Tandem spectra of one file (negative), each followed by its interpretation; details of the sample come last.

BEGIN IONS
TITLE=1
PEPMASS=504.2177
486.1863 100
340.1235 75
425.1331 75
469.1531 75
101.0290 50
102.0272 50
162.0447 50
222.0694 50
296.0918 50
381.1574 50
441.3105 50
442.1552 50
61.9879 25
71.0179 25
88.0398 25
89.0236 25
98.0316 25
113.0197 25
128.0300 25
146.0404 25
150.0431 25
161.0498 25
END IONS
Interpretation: Fragments with one fitting formula: 89.0236 C3H5O3-, 88.0398 C3H6NO2-. Often a marker: 89.0236 (lactate); isomers are possible. RT = 432 s

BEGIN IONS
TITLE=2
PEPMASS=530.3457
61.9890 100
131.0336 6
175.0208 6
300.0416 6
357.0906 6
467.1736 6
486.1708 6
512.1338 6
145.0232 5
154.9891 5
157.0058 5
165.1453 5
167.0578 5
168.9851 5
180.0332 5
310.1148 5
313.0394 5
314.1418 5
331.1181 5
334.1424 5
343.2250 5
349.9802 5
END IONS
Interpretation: Tentative formulas, best first: C31H48NO6- (score 0.11, explains 31%). RT = 432 s

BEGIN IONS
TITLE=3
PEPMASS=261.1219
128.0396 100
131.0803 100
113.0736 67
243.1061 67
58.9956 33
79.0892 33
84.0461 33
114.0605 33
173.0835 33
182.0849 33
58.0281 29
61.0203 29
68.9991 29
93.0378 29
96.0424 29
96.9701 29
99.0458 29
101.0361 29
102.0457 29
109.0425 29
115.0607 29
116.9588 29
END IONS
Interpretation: Ion formula probably C14H17N2O3-. The call may need more than this one scan. Much of the strong signal is not assigned to this ion. RT = 433 s

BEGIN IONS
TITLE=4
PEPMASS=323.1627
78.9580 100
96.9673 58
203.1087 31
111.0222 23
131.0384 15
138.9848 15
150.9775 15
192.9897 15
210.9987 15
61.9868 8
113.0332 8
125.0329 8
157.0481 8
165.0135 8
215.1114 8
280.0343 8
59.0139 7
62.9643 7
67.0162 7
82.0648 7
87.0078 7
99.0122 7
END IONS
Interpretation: Ion formula probably C14H28O6P-. RT = 435 s

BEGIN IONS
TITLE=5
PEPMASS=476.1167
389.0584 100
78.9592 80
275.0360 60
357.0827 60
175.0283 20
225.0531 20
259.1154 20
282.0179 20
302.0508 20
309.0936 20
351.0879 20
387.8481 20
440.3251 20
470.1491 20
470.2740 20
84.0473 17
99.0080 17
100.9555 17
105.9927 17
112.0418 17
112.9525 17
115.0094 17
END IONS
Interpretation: Fragments with one fitting formula: 112.0418 C5H6NO2-, 84.0473 C4H6NO-. RT = 435 s

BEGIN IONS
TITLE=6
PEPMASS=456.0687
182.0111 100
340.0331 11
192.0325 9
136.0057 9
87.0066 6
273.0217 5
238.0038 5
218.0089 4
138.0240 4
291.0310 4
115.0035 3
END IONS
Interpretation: Tentative formulas, best first: C17H18N3O10S- (score 0.12, explains 100%). RT = 436 s

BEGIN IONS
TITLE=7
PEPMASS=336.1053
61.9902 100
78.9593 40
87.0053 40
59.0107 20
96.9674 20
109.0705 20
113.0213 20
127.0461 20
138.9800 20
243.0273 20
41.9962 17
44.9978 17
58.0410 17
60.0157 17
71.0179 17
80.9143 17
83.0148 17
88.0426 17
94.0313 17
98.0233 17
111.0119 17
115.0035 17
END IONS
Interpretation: Fragments with one fitting formula: 115.0035 C4H3O4-, 88.0426 C3H6NO2-, 83.0148 C4H3O2-. RT = 437 s

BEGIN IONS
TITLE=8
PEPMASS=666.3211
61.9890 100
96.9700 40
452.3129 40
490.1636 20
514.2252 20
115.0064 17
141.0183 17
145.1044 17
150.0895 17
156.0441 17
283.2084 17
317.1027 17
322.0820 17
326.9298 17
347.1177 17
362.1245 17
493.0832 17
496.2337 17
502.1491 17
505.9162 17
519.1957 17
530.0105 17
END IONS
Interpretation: Tentative formulas, best first: C30H53NO13P- (score 0.35, explains 43%). The spectrum may be mixed. RT = 438 s

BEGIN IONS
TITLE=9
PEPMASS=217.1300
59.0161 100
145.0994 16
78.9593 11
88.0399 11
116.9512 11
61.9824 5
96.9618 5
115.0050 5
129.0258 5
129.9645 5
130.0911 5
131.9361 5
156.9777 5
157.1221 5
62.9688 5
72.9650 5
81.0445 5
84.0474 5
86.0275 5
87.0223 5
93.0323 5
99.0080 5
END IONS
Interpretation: Fragments with one fitting formula: 88.0399 C3H6NO2-. The spectrum may be mixed. RT = 439 s

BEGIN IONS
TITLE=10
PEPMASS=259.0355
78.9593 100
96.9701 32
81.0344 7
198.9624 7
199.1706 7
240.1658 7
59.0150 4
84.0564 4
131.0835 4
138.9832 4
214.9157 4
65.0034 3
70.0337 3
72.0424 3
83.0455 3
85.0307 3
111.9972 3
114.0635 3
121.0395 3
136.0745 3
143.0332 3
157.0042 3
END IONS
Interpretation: Tentative formulas, best first: C10H12O6P- (score 0.47, explains 42%). RT = 439 s

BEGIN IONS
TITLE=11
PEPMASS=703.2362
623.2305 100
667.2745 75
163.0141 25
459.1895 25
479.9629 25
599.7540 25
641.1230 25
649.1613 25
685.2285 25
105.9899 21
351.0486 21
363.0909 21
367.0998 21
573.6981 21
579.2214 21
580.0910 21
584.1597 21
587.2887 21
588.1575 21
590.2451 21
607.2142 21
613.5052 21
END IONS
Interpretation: Losses from the precursor: H2O to 685.2285. RT = 439 s

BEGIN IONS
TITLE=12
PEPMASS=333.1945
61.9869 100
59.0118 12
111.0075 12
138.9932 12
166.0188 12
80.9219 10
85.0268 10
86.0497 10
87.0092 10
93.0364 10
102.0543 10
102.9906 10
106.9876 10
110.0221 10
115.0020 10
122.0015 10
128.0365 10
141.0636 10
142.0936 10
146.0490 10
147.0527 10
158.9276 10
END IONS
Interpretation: Fragments with one fitting formula: 128.0365 C5H6NO3-, 87.0092 C3H3O3-. RT = 440 s

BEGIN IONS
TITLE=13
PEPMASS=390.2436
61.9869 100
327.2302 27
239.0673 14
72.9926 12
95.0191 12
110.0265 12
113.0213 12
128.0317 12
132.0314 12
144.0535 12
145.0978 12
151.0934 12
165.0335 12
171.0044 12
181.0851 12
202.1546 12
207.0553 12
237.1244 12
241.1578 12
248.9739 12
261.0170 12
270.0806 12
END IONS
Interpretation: Fragments with one fitting formula: 145.0978 C6H13N2O2-, 72.9926 C2HO3-. RT = 440 s

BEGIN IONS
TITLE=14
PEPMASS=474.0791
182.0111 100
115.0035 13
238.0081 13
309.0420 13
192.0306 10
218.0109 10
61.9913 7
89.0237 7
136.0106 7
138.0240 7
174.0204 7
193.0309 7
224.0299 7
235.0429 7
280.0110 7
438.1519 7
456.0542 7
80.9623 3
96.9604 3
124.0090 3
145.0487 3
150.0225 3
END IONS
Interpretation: Tentative formulas, best first: C18H21NO12P- (score 0.53, explains 89%). If right, neutral C18H22NO12P, [M-H]-. Assuming C18H21NO12P-: fragment formulas: 182.0111 C7H4NO5-, 115.0035 C4H3O4-. RT = 440 s

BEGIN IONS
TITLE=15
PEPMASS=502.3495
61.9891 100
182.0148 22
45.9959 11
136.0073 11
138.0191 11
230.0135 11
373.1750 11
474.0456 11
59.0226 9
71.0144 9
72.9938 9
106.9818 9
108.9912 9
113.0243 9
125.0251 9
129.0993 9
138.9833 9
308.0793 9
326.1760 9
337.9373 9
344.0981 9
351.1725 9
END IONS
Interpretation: Fragments with one fitting formula: 72.9938 C2HO3-, 71.0144 C3H3O2-. RT = 440 s

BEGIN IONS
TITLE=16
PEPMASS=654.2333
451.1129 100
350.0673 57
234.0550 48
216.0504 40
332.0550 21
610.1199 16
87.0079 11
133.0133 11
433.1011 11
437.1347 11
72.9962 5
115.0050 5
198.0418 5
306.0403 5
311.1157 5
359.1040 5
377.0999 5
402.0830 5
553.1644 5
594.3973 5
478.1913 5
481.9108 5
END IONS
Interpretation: Fragments with one fitting formula: 115.0050 C4H3O4-, 87.0079 C3H3O3-. RT = 440 s

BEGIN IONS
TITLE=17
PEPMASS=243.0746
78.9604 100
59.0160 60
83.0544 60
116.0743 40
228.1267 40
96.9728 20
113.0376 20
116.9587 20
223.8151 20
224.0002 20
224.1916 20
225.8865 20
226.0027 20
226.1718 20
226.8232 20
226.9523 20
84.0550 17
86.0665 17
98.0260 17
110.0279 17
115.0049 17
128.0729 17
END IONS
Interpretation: Fragments with one fitting formula: 98.0260 C4H4NO2-. RT = 441 s

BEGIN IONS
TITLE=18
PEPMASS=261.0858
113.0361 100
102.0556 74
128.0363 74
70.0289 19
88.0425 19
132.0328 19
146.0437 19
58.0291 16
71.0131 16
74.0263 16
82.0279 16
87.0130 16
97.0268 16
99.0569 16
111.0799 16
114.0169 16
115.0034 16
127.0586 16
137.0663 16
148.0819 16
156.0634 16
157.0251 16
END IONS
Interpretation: Fragments with one fitting formula: 115.0034 C4H3O4-, 102.0556 C4H8NO2-, 88.0425 C3H6NO2-, 74.0263 C2H4NO2-, 71.0131 C3H3O2-, 70.0289 C3H4NO-, 58.0291 C2H4NO-. Often a marker: 74.0263 (glycinate); isomers are possible. RT = 441 s

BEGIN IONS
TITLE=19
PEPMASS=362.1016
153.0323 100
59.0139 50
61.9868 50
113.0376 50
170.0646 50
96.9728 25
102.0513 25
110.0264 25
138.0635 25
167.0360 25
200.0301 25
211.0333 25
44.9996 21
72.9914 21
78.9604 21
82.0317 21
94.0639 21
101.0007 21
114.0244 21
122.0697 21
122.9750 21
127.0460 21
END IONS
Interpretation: Fragments with one fitting formula: 110.0264 C5H4NO2-, 82.0317 C4H4NO-, 59.0139 C2H3O2-. RT = 441 s

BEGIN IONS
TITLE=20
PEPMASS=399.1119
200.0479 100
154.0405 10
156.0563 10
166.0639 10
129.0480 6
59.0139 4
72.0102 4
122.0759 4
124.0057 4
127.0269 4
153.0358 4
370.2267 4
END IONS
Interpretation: Tentative formulas, best first: C19H19N4O4S- (score 0.27, explains 87%). RT = 441 s

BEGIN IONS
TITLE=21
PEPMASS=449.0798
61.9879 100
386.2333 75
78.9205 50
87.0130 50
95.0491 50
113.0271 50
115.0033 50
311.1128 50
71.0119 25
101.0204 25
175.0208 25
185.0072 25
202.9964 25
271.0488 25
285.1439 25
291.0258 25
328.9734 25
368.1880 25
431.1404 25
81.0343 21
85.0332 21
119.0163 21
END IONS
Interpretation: Fragments with one fitting formula: 115.0033 C4H3O4-. RT = 442 s

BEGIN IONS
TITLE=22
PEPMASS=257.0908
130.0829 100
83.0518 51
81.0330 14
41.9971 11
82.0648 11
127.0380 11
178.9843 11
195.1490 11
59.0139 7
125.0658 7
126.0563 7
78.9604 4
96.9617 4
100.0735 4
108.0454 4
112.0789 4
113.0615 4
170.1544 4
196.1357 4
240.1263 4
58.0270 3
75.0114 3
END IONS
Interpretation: Ion formula probably C14H13N2O3-. Another ion of the same compound would help confirm this. Much of the strong signal is not assigned to this ion. RT = 443 s

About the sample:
Sample origin: Haliotis discus hannai
Acquired on: ABI Sciex 5600 TripleTOF
Study design: Juvenile Pacific abalone were acclimated at 10 °C or 30 °C for 62 days, then exposed to acute 31 °C heat stress. Hepatopancreas metabolomes were compared before and after heat exposure to study metabolic adaptation to heat.
Method: negative ion mode, HILIC
Material: hepatopancreas
Acclimation: 30 °C for 62 days
Treatment: 31 °C acute heat for 3 hours
Sample metadata: heat exposure: group H exposure to 31°C for 3hours
Project: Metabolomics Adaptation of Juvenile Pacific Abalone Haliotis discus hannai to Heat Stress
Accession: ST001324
